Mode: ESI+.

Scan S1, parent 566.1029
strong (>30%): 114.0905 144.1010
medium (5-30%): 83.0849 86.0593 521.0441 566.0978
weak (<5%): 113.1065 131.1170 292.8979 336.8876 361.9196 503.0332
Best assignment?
By mass alone: 144.1010 C7H14NO2+, 114.0905 C6H12NO+, 86.0593 C4H8NO+, 83.0849 C6H11+. No formula scored well. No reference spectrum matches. RT 5.5 min.

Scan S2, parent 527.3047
strong (>30%): 201.1112 [C10H17O4+]
medium (5-30%): 89.0593 [C4H9O2+] 107.0850 [C8H11+] 119.0854 [C9H11+] 121.0644 [C8H9O+] 128.0699 133.0858 [C6H13O3+] 137.0956 [C9H13O+] 149.0591 [C9H9O2+] 149.0952 [C10H13O+] 167.0697 [C9H11O3+] 175.1098 [C12H15O+] 183.1006 [C10H15O3+] 193.0864 195.1012 [C11H15O3+] 203.1061 [C13H15O2+] 206.0655 215.1265 [C11H19O4+] 217.1214 [C14H17O2+] 245.1358 289.1635 [C14H25O6+] 305.1541 349.1799 407.1358 483.2002 499.2227 509.1528 509.2148
Best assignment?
Ion formula probably C24H47O12+. (p = 0.60). RT 5.4 min.
Structure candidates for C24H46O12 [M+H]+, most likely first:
- O=C(CCCCCCC(=O)OCCOCCOCCOCCO)OCCOCCOCCOCCO: 0.38
- C=C(C)C(=O)OCCOCCOCCOCCOCCOCCOCCOCCOCCOCCO: 0.08
- not listed: 0.54

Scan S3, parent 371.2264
strong (>30%): 89.0590 [C4H9O2+] 133.0851 [C6H13O3+]
medium (5-30%): 107.0695 [C4H11O3+] 177.1112 [C8H17O4+ (loss of C8H18O5)] 353.1736
weak (<5%): 87.0435 [C4H7O2+] 130.0857 283.1323 297.1089 297.1482 307.1676 311.1279 311.1636 325.1430 325.1788 339.1656 343.1541 353.1383
What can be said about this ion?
[M+H]+ of C16H34O9; best candidate, uncertain: Octaethylene glycol, OCCOCCOCCOCCOCCOCCOCCOCCO. Class: Organooxygen compounds. (p = 0.56). RT 5.6 min.
Structure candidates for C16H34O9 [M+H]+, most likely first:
- Octaethylene glycol, OCCOCCOCCOCCOCCOCCOCCOCCO: 0.56
- not listed: 0.44

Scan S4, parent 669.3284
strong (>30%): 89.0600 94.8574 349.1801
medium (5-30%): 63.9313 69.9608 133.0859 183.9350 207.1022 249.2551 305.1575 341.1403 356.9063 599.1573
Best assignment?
Ion formula C28H54NaO16+; adduct and structure open. This ion alone may not settle the call. RT 5.5 min.

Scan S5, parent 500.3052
strong (>30%): 201.1110 [C10H17O4+]
medium (5-30%): 89.0590 [C4H9O2+] 133.0851 [C6H13O3+] 245.1370 [C12H21O5+] 289.1628 333.1897
weak (<5%): 175.0955 177.1113 183.1013 440.1400 482.1892
What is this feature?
Likely formula C22H42O11 ([M+NH4]+, ion C22H46NO11+). (p = 0.88). RT 5.3 min.

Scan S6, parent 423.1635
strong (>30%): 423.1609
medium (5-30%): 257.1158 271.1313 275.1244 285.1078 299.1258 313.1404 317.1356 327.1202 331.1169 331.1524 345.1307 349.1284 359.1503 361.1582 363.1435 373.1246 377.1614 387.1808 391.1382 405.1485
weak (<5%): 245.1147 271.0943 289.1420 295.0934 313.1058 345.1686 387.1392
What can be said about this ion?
Likely formula C21H26O9 ([M+H]+, ion C21H27O9+). RT 5.3 min.

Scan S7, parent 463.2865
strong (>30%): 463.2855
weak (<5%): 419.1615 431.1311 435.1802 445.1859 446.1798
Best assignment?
Ion formula C21H44NaO9+; adduct and structure open. This ion alone may not settle the call. RT 5.3 min.

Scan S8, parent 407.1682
strong (>30%): 407.1678 [precursor]
medium (5-30%): 241.1204 [C16H17O2+ (loss of C5H10O6)] 269.1143 283.1313 [C18H19O3+ (loss of C3H8O5)] 287.1247 297.1464 [C19H21O3+ (loss of C2H6O5)] 301.1420 [C18H21O4+ (loss of C3H6O4)] 311.1255 [C19H19O4+ (loss of C2H8O4)] 315.1301 315.1564 [C19H23O4+ (loss of C2H4O4)] 325.1402 329.1006 [C18H17O6+ (loss of C3H10O2)] 329.1366 [C19H21O5+ (loss of C2H6O3)] 333.1304 [C18H21O6+ (loss of C3H6O2)] 343.1516 [C20H23O5+ (loss of CH2O2 + H2O)] 345.1659 347.1115 [C18H19O7+ (loss of C3H8O)] 347.1507 357.1344 361.1239 361.1620 [C20H25O6+ (loss of CH2O2)] 363.1387 371.1440 375.0961 375.1478 389.1164 389.1581 [C21H25O7+ (loss of H2O)] 389.1969
Identity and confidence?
Ion formula probably C21H27O8+. (p = 0.63). RT 5.2 min.

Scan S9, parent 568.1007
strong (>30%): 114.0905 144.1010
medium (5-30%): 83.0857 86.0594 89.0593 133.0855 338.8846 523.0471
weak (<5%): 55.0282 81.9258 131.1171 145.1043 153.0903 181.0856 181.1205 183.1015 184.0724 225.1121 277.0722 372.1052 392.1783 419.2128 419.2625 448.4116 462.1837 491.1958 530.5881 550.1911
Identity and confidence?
By mass alone: 144.1010 C7H14NO2+, 133.0855 C6H13O3+, 114.0905 C6H12NO+, 89.0593 C4H9O2+, 86.0594 C4H8NO+. No formula scored well. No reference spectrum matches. RT 5.5 min.

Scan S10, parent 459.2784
strong (>30%): 89.0589 [C4H9O2+] 133.0850 [C6H13O3+]
medium (5-30%): 87.0431 [C4H7O2+] 131.0690 [C6H11O3+] 177.1110 [C8H17O4+] 441.1538
weak (<5%): 107.0691 [C4H11O3+] 119.0840 142.0845 165.0898 175.1117 177.0525 179.1064 184.0954 219.1000 245.1162 305.1542 307.1656 309.1474 345.1454 353.1374 356.1956 385.1640 399.1798 413.1582 415.1702 442.1839
Annotation?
[M+H]+ of C20H42O11; best candidate, uncertain: decaethylene glycol, OCCOCCOCCOCCOCCOCCOCCOCCOCCOCCO. Class: Organooxygen compounds. (p = 0.69). RT 5.3 min.
Structure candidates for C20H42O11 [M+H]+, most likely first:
- decaethylene glycol, OCCOCCOCCOCCOCCOCCOCCOCCOCCOCCO: 0.69
- not listed: 0.31

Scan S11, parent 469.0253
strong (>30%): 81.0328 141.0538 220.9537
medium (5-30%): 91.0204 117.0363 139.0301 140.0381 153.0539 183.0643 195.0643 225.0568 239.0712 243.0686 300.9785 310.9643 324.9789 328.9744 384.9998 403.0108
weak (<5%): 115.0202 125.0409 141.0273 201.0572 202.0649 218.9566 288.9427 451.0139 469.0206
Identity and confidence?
By mass alone: 153.0539 C8H9O3+, 141.0538 C7H9O3+, 81.0328 C5H5O+. No formula scored well. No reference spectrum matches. RT 5.5 min.

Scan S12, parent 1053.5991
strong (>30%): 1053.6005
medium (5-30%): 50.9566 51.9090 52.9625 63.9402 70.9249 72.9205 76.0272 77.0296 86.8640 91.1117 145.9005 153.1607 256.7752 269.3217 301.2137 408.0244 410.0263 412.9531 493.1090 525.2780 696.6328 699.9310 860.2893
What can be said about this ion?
Ion formula probably C46H94NaO24+. This ion alone may not settle the call. RT 5.2 min.

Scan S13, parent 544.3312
strong (>30%): 201.1111 [C10H17O4+]
medium (5-30%): 89.0590 [C4H9O2+] 133.0850 [C6H13O3+] 245.1371 [C12H21O5+] 289.1630 [C14H25O6+] 333.1899
weak (<5%): 175.0958 177.1115 183.1004 227.1258 377.2140
Which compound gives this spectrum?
[M+NH4]+ of C24H46O12; best candidate, uncertain: O=C(CCCCCCC(=O)OCCOCCOCCOCCO)OCCOCCOCCOCCO. Class: Fatty Acyls. (p = 0.61). RT 5.4 min.
Structure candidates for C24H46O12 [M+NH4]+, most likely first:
- O=C(CCCCCCC(=O)OCCOCCOCCOCCO)OCCOCCOCCOCCO: 0.61
- not listed: 0.39

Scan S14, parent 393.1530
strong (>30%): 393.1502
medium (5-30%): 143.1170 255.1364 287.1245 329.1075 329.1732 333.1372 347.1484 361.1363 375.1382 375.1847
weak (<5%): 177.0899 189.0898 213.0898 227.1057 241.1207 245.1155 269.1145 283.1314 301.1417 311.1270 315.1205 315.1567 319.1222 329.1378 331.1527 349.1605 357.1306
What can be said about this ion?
Ion formula probably C20H25O8+. RT 5.2 min.

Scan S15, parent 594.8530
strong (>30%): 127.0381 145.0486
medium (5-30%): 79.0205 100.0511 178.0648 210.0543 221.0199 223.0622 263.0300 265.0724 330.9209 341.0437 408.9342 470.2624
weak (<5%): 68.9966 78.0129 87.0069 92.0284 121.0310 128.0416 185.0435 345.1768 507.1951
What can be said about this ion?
By mass alone: 145.0486 C6H9O4+, 127.0381 C6H7O3+. No formula scored well. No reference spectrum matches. RT 5.4 min.

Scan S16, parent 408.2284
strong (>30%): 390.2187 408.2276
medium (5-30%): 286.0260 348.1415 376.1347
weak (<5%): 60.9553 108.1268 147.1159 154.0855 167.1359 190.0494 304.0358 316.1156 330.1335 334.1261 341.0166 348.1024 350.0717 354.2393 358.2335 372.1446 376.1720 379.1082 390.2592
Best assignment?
Ion formula probably C23H35ClNO3+. A better scan would help confirm this. RT 5.1 min.

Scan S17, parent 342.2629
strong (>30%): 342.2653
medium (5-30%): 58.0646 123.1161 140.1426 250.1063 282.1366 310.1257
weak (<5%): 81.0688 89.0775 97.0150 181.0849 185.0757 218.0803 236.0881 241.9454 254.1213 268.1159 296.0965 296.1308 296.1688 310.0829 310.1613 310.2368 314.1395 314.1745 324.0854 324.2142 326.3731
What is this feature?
Neutral losses: CH4O to 310.2368. By mass alone: 140.1426 C9H18N+, 123.1161 C9H15+, 81.0688 C6H9+, 58.0646 C3H8N+. No formula scored well. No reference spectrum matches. RT 5.4 min.

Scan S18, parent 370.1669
strong (>30%): 84.0437 [C4H6NO+] 128.0520 [C6H10NS+] 370.1648 [precursor]
medium (5-30%): 67.0535 [C5H7+] 94.0643 [C6H8N+] 109.0639 [C7H9O+] 118.0314 [C4H8NOS+] 127.0745 [C7H11O2+] 184.0775 [C9H14NOS+ (loss of C9H14O4)] 310.1451 [C16H24NO3S+ (loss of C2H4O2)]
weak (<5%): 85.0641 [C5H9O+] 107.0846 [C8H11+] 116.0155 124.1110 125.0412 139.0561 143.0516 150.0908 [C9H12NO+] 151.0740 167.0516 [C9H11OS+] 220.1314 [C13H18NO2+ (loss of C5H10O3S)] 254.1190 [C13H20NO2S+ (loss of C5H8O3)] 352.2120 359.9950
What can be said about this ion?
Likely formula C18H27NO5S ([M+H]+, ion C18H28NO5S+). (p = 0.84). RT 5.3 min.

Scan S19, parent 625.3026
strong (>30%): 625.2982 [precursor]
weak (<5%): 75.0439 [C3H7O2+] 89.0591 [C4H9O2+] 107.0256 133.0851 [C6H13O3+]
Annotation?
[M+Na]+ of C26H50O15; best candidate, uncertain: O=C(O)CCOCCOCCOCCOCCOCCOCCOCCOCCOCCOCCOCCC(=O)O. This ion alone may not settle the call. (p = 0.50). RT 5.3 min.

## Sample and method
Source given for the study: environmental samples
Acquired on: LTQ Orbitrap Elite
Study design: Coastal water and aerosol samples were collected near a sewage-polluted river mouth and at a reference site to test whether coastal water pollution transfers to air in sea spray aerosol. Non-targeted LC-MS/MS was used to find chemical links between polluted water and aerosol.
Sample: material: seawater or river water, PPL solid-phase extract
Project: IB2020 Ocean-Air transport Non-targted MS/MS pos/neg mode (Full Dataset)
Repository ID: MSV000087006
